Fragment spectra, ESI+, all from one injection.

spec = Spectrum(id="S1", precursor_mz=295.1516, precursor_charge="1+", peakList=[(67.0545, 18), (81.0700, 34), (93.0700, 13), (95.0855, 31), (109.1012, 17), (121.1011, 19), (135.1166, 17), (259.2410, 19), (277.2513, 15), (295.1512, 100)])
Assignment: Ion formula probably C14H24NaO5+. (p = 0.52). tR 307 s.
Fragment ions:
- 295.1512 = C14H24NaO5+ precursor
- 135.1166 = C10H15+
- 121.1011 = C9H13+
- 109.1012 = C8H13+
- 95.0855 = C7H11+
- 93.0700 = C7H9+
- 81.0700 = C6H9+
- 67.0545 = C5H7+

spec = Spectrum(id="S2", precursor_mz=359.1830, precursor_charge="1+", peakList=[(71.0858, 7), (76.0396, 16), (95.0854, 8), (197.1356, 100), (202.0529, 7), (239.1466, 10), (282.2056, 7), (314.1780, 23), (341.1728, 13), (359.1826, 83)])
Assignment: Ion formula probably C19H28NaO5+. This scan alone may not settle the call. Some main peaks are unassigned, so the spectrum may be mixed. tR 298 s.

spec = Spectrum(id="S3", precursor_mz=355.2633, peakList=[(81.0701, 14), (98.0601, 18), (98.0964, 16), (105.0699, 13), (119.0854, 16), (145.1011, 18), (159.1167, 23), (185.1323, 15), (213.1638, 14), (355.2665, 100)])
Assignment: By mass alone: 159.1167 C12H15+, 145.1011 C11H13+, 119.0854 C9H11+, 105.0699 C8H9+, 98.0964 C6H12N+, 98.0601 C5H8NO+, 81.0701 C6H9+. tR 303 s.

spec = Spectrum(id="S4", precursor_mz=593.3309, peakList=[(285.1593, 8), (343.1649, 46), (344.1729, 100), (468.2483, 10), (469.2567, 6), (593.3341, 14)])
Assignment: Ion C33H45N4O6+, likely [M+H]+ of C33H44N4O6; structure open. (p = 0.73). tR 274 s.
Fragment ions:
- 593.3341 = C33H45N4O6+ precursor
- 468.2483 = C26H34N3O5+
- 344.1729 = C19H24N2O4+•
- 343.1649 = C19H23N2O4+
- 285.1593 = C17H21N2O2+
Chance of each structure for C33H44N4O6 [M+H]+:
- CCC1=C(C)C(Cc2[nH]c(C=C3N=C(CC4NC(=O)C(C)C4CC)C(C)=C3CCC(=O)O)c(CCC(=O)O)c2C)NC1=O (in silico) (0.16)
- other (0.84)

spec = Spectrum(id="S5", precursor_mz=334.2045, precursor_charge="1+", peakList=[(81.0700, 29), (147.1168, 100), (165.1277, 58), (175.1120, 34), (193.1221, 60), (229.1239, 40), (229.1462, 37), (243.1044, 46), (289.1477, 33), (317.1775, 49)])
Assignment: Losses from the precursor: NH3 to 317.1775, C2H7N to 289.1477. Formula candidates: C16H32NO4S+ (score 0.57, explains 67%). If right, neutral C16H31NO4S, [M+H]+. Assuming C16H32NO4S+: fragment formulas: 317.1775 C16H29O4S+, 175.1120 C12H15O+, 165.1277 C11H17O+, 147.1168 C11H15+, 81.0700 C6H9+. tR 258 s.

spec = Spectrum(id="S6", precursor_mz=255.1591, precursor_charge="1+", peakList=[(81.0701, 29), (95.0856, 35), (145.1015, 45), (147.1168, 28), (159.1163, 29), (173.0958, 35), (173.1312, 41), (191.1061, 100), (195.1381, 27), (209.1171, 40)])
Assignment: Ion formula probably C14H23O4+. (p = 0.89). tR 308 s.
Fragment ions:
- 209.1171 = C12H17O3+ (C2H6O lost)
- 195.1381 = C12H19O2+ (C2H4O2 lost)
- 191.1061 = C12H15O2+ (C2H8O2 lost)
- 173.0958 = C12H13O+ (C2H10O3 lost)
- 159.1163 = C12H15+ (C2H8O4 lost)
- 147.1168 = C11H15+
- 145.1015 = C11H13+
- 95.0856 = C7H11+
- 81.0701 = C6H9+

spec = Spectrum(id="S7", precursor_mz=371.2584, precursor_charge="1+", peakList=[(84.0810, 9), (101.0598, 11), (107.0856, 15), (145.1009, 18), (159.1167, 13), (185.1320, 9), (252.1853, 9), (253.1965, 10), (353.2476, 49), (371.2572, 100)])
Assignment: Losses from the precursor: H2O to 353.2476. By mass alone: 159.1167 C12H15+, 145.1009 C11H13+, 107.0856 C8H11+, 101.0598 C5H9O2+, 84.0810 C5H10N+. Commonly read as 84.0810 (lysine or pipecolate immonium), though other structures fit. tR 254 s.

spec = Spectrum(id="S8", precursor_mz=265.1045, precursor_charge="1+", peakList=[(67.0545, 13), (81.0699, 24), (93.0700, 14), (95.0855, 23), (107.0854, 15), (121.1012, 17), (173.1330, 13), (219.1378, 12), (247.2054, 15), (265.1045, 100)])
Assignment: Ion formula probably C12H18NaO5+. (p = 0.67). tR 283 s.
Fragment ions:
- 265.1045 = C12H18NaO5+ precursor
- 121.1012 = C9H13+
- 107.0854 = C8H11+
- 95.0855 = C7H11+
- 93.0700 = C7H9+
- 81.0699 = C6H9+
- 67.0545 = C5H7+

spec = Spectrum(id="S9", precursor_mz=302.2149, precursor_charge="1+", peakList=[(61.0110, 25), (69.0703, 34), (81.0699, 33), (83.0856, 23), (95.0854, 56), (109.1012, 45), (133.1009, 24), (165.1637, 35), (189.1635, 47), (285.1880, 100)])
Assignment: Ion formula probably C16H32NO2S+. (p = 0.81). tR 307 s.
Fragment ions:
- 285.1880 = C16H29O2S+ (NH3 lost)
- 189.1635 = C14H21+
- 165.1637 = C12H21+
- 133.1009 = C10H13+
- 109.1012 = C8H13+
- 95.0854 = C7H11+
- 83.0856 = C6H11+
- 81.0699 = C6H9+
- 69.0703 = C5H9+
- 61.0110 = C2H5S+

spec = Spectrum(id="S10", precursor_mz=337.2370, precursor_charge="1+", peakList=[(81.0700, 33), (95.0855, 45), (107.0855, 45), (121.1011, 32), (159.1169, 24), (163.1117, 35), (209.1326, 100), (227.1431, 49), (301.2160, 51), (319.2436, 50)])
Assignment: Ion formula probably C20H33O4+. (p = 0.88). tR 298 s.
Fragment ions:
- 301.2160 = C20H29O2+ (2 H2O lost)
- 163.1117 = C11H15O+
- 159.1169 = C12H15+
- 121.1011 = C9H13+
- 107.0855 = C8H11+
- 95.0855 = C7H11+
- 81.0700 = C6H9+

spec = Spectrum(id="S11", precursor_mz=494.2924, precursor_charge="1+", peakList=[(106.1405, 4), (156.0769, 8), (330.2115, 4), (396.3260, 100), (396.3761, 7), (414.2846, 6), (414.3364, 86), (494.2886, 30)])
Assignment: Ion formula probably C27H44NO5S+. (p = 0.73). tR 256 s.
Fragment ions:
- 494.2886 = C27H44NO5S+ precursor
- 414.3364 = C27H44NO2+ (SO3 lost)
- 396.3260 = C27H42NO+ (H2O4S lost)

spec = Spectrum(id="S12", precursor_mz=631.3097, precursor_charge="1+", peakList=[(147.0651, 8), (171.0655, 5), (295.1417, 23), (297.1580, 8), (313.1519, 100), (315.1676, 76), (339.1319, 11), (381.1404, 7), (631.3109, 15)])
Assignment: Ion formula probably C33H44N4NaO7+. (p = 0.63). tR 270 s.
Fragment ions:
- 631.3109 = C33H44N4NaO7+ precursor
- 381.1404 = C16H21N4O7+
- 339.1319 = C17H20N2NaO4+
- 315.1676 = C16H24N2NaO3+
- 313.1519 = C16H22N2NaO3+
- 297.1580 = C16H22N2NaO2+
- 295.1417 = C16H20N2NaO2+
- 147.0651 = C6H11O4+

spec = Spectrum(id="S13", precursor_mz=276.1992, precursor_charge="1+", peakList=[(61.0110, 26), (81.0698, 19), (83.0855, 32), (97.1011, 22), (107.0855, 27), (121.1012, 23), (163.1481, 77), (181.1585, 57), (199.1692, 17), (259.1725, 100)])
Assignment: Losses from the precursor: NH3 to 259.1725. Formula candidates: C14H30NO2S+ (score 0.90, explains 100%). If right, neutral C14H29NO2S, [M+H]+. Assuming C14H30NO2S+: assigned ions: 259.1725 C14H27O2S+, 199.1692 C12H23O2+, 181.1585 C12H21O+, 163.1481 C12H19+, 121.1012 C9H13+, 107.0855 C8H11+, 97.1011 C7H13+, 83.0855 C6H11+, 81.0698 C6H9+, 61.0110 C2H5S+. tR 292 s.

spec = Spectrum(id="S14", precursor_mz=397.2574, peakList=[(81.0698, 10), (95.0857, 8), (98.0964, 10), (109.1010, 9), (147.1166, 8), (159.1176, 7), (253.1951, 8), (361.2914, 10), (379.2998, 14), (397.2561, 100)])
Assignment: Ion formula probably C22H37O6+. Another ion of the same compound would help confirm this. (p = 0.63). tR 276 s.
Fragment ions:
- 397.2561 = C22H37O6+ precursor
- 253.1951 = C19H25+
- 159.1176 = C12H15+
- 147.1166 = C11H15+
- 109.1010 = C8H13+
- 95.0857 = C7H11+
- 81.0698 = C6H9+

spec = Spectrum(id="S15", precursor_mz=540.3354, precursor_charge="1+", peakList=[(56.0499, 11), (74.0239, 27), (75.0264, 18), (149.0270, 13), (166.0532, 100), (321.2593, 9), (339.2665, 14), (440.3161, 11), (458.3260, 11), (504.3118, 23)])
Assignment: Ion formula probably C29H50NO6S+. (p = 0.54). tR 293 s.
Fragment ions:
- 458.3260 = C28H44NO4+ (CH6O2S lost)
- 440.3161 = C28H42NO3+
- 166.0532 = C5H12NO3S+
- 149.0270 = C5H9O3S+
- 75.0264 = C3H7S+
- 74.0239 = C2H4NO2+
- 56.0499 = C3H6N+

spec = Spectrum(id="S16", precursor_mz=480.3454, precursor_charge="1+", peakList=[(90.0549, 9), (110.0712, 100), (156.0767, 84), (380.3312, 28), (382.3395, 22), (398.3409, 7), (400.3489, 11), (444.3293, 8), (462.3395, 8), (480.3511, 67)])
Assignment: By mass alone: 156.0767 C6H10N3O2+, 110.0712 C5H8N3+, 90.0549 C3H8NO2+. Commonly read as 110.0712 (histidine immonium), though other structures fit. tR 271 s.

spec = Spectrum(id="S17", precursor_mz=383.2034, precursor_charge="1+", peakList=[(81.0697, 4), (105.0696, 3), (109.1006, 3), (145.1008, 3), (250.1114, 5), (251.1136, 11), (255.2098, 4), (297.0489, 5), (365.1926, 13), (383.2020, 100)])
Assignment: Ion formula probably C18H32NaO7+. (p = 0.56). tR 256 s.
Fragment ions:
- 383.2020 = C18H32NaO7+ precursor
- 365.1926 = C18H30NaO6+ (H2O lost)
- 145.1008 = C11H13+
- 109.1006 = C8H13+
- 105.0696 = C8H9+
- 81.0697 = C6H9+

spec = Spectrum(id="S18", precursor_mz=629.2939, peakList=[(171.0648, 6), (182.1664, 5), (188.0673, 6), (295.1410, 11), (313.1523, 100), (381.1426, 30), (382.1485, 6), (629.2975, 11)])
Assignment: Ion C33H42N4NaO7+, likely [M+Na]+ of C33H42N4O7; structure open. Class: Tetrapyrroles and derivatives. (p = 0.81). tR 269 s.
Fragment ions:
- 629.2975 = C33H42N4NaO7+ precursor
- 381.1426 = C19H22N2NaO5+
- 313.1523 = C16H22N2NaO3+
- 295.1410 = C16H20N2NaO2+

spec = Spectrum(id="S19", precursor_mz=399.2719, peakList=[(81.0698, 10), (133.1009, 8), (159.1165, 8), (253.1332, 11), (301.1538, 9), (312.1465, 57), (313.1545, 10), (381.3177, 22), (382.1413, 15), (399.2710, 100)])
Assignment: Ion formula probably C20H40NaO6+. Another ion of the same compound would help confirm this. tR 267 s.

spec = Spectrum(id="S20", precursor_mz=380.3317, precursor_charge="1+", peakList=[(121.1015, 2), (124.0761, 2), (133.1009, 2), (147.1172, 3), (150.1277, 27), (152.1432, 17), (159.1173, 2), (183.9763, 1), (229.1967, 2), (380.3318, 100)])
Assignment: Formula candidates: C27H42N+ (score 0.61, explains 71%). Assuming C27H42N+: assigned ions: 159.1173 C12H15+, 152.1432 C10H18N+, 150.1277 C10H16N+, 147.1172 C11H15+, 133.1009 C10H13+, 121.1015 C9H13+. tR 277 s.

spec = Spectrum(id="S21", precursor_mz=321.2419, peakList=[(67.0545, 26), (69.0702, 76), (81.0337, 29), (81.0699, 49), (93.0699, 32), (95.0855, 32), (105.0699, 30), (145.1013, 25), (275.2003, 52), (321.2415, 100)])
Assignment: A weak lead: FA 18:4;O ethyl ester, C20H32O3, [M+H]+. (p = 0.57). tR 275 s.
Fragment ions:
- 321.2415 = C20H33O3+ precursor
- 275.2003 = C18H27O2+ (C2H6O lost)
- 145.1013 = C11H13+
- 105.0699 = C8H9+
- 95.0855 = C7H11+
- 93.0699 = C7H9+
- 81.0699 = C6H9+
- 81.0337 = C5H5O+
- 69.0702 = C5H9+
- 67.0545 = C5H7+

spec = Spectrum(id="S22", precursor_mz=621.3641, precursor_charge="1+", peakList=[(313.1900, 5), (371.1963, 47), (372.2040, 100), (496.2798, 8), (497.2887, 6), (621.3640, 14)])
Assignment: Ion C35H49N4O6+, likely [M+H]+ of C35H48N4O6; structure open. (p = 0.82). tR 263 s.
Fragment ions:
- 621.3640 = C35H49N4O6+ precursor
- 497.2887 = C30H41O6+
- 496.2798 = C28H38N3O5+
- 372.2040 = C21H28N2O4+•
- 371.1963 = C21H27N2O4+
- 313.1900 = C19H25N2O2+
Chance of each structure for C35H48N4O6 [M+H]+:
- CCC1=C(C)C(Cc2[nH]c(C=C3N=C(CC4NC(=O)C(C)C4CC)C(C)=C3CCC(=O)OC)c(CCC(=O)OC)c2C)NC1=O (in silico) (0.18)
- other (0.82)

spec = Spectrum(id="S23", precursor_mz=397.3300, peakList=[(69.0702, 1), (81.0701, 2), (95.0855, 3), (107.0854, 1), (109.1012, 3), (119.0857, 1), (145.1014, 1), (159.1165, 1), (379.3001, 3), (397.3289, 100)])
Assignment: Ion formula probably C24H45O4+. This scan alone may not settle the call. (p = 0.60). tR 287 s.
Fragment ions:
- 397.3289 = C24H45O4+ precursor
- 159.1165 = C12H15+
- 145.1014 = C11H13+
- 119.0857 = C9H11+
- 109.1012 = C8H13+
- 107.0854 = C8H11+
- 95.0855 = C7H11+
- 81.0701 = C6H9+
- 69.0702 = C5H9+
Chance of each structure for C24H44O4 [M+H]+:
- butyl (Z,12R)-12-acetyloxyoctadec-9-enoate, CCCCCCC(CC=CCCCCCCCC(=O)OCCCC)OC(C)=O (0.09)
- 2,2-bis(hydroxymethyl)butyl (9E,12E)-octadeca-9,12-dienoate, CCCCCC=CCC=CCCCCCCCC(=O)OCC(CC)(CO)CO (0.07)
- other (0.84)

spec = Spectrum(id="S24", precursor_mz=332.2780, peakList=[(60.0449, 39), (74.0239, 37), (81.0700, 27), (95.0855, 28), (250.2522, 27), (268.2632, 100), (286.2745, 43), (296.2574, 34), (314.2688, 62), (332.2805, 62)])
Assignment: Ion C18H38NO4+, likely [M+H]+ of C18H37NO4; structure open. (p = 0.73). tR 272 s.
Fragment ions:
- 332.2805 = C18H38NO4+ precursor
- 314.2688 = C18H36NO3+ (H2O lost)
- 296.2574 = C18H34NO2+ (2 H2O lost)
- 286.2745 = C17H36NO2+ (CH2O2 lost)
- 268.2632 = C17H34NO+ (CH2O2 + H2O lost)
- 250.2522 = C17H32N+ (CH6O4 lost)
- 95.0855 = C7H11+
- 81.0700 = C6H9+
- 74.0239 = C2H4NO2+
- 60.0449 = C2H6NO+
Chance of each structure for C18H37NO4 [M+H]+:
- OCC(O)CCCCCCCCCCC1CCC(O)C(CO)N1 (0.13)
- other (0.87)

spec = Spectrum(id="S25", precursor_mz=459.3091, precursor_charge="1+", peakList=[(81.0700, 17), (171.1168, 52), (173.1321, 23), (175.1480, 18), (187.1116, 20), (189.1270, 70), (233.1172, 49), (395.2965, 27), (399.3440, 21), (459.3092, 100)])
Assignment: Ion formula probably C28H43O5+. (p = 0.53). tR 271 s.
Fragment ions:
- 459.3092 = C28H43O5+ precursor
- 233.1172 = C14H17O3+
- 189.1270 = C13H17O+
- 187.1116 = C13H15O+
- 175.1480 = C13H19+
- 173.1321 = C13H17+
- 171.1168 = C13H15+
- 81.0700 = C6H9+

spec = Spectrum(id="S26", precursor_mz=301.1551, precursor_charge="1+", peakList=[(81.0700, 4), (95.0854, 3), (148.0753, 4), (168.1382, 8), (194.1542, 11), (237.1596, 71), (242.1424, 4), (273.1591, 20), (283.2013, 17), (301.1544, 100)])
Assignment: The ion is C17H21N2O3+. This scan alone may not settle the call. tR 267 s.

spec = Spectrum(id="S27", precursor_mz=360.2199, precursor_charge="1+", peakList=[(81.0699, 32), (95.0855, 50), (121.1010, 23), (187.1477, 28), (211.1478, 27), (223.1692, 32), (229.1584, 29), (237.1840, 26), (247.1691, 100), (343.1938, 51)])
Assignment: Ion formula probably C18H34NO4S+. (p = 0.76). tR 260 s.
Fragment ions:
- 343.1938 = C18H31O4S+ (NH3 lost)
- 247.1691 = C16H23O2+
- 237.1840 = C15H25O2+
- 229.1584 = C16H21O+
- 223.1692 = C14H23O2+
- 211.1478 = C16H19+
- 187.1477 = C14H19+
- 121.1010 = C9H13+
- 95.0855 = C7H11+
- 81.0699 = C6H9+

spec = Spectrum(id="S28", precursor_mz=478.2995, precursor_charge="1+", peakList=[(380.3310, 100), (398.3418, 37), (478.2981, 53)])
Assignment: Ion formula probably C27H44NO4S+. This scan alone may not settle the call. (p = 0.84). tR 275 s.
Fragment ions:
- 478.2981 = C27H44NO4S+ precursor
- 398.3418 = C27H44NO+ (SO3 lost)
- 380.3310 = C27H42N+ (H2O4S lost)

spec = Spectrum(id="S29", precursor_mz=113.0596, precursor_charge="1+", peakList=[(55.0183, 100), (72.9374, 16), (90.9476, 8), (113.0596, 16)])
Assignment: Ion C6H9O2+, likely [M+H]+ of C6H8O2; structure open. This scan alone may not settle the call. (p = 0.91). tR 288 s.
Fragment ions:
- 113.0596 = C6H9O2+ precursor
- 55.0183 = C3H3O+ (C3H6O lost)
Chance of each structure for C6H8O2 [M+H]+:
- 2-(Methoxymethyl)furan, COCc1ccco1 (0.15)
- 4-methoxy-4H-pyran, COC1C=COC=C1 (0.04)
- 3-methoxy-2-methylfuran, COc1ccoc1C (0.03)
- other (0.78)

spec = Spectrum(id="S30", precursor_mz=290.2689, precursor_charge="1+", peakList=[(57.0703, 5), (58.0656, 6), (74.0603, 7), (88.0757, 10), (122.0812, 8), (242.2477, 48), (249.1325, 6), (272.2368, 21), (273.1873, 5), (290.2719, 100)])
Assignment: By mass alone: 122.0812 C4H12NO3+, 88.0757 C4H10NO+, 74.0603 C3H8NO+, 58.0656 C3H8N+, 57.0703 C4H9+. tR 310 s.

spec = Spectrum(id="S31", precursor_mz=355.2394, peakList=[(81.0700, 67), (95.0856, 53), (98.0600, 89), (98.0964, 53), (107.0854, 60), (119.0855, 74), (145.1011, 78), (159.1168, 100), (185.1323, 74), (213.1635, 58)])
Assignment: By mass alone: 159.1168 C12H15+, 145.1011 C11H13+, 119.0855 C9H11+, 107.0854 C8H11+, 98.0964 C6H12N+, 98.0600 C5H8NO+, 95.0856 C7H11+, 81.0700 C6H9+. tR 305 s.

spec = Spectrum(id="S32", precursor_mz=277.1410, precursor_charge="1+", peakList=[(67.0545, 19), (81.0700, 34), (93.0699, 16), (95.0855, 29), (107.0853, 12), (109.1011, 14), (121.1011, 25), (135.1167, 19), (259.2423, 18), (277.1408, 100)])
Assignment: Ion C14H22NaO4+, likely [M+Na]+ of C14H22O4; structure open. (p = 0.88). tR 308 s.
Fragment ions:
- 277.1408 = C14H22NaO4+ precursor
- 135.1167 = C10H15+
- 121.1011 = C9H13+
- 109.1011 = C8H13+
- 107.0853 = C8H11+
- 95.0855 = C7H11+
- 93.0699 = C7H9+
- 81.0700 = C6H9+
- 67.0545 = C5H7+

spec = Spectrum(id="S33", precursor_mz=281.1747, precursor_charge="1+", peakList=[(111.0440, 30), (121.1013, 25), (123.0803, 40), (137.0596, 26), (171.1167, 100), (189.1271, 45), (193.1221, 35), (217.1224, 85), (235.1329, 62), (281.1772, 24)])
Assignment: The ion is C16H25O4+. This scan alone may not settle the call. (p = 0.92). tR 300 s.
Fragment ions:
- 281.1772 = C16H25O4+ precursor
- 235.1329 = C14H19O3+ (C2H6O lost)
- 217.1224 = C14H17O2+ (C2H8O2 lost)
- 193.1221 = C12H17O2+ (C4H8O2 lost)
- 189.1271 = C13H17O+ (C3H8O3 lost)
- 171.1167 = C13H15+
- 137.0596 = C8H9O2+
- 123.0803 = C8H11O+
- 121.1013 = C9H13+
- 111.0440 = C6H7O2+

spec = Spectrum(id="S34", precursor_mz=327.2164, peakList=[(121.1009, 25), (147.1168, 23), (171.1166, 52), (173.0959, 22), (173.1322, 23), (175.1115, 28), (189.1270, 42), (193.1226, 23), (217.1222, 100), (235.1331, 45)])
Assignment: The ion is C18H31O5+. This scan alone may not settle the call. (p = 0.97). tR 299 s.
Fragment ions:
- 193.1226 = C12H17O2+
- 175.1115 = C12H15O+
- 173.1322 = C13H17+
- 173.0959 = C12H13O+
- 171.1166 = C13H15+
- 147.1168 = C11H15+
- 121.1009 = C9H13+

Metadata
Source given for the study: environmental samples
Acquired on: Q Exactive
Run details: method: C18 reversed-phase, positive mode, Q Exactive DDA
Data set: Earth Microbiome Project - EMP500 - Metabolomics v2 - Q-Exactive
